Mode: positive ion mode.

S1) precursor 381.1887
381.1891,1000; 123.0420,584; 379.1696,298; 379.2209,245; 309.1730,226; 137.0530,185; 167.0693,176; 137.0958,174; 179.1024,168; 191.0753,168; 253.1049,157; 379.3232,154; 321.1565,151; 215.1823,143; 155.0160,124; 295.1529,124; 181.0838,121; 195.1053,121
Not annotated. Elutes at 8.7 min.

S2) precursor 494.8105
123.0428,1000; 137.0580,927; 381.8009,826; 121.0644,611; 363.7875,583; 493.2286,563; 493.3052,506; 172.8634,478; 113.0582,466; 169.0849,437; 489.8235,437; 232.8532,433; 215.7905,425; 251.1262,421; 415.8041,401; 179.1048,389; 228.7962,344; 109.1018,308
Fragments with one fitting formula: 109.1018 C8H13+. Elutes at 9.4 min.

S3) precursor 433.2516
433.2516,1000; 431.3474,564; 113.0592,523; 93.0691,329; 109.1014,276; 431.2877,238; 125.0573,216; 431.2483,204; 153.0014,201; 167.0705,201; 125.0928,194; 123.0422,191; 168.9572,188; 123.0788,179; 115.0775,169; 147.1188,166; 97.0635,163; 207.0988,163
Fragments with one fitting formula: 109.1014 C8H13+. Elutes at 9.7 min.

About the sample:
MS platform: maXis
Run type: blank
Method: maXis
Project: UCSF E lenta cultures of 30 isolates
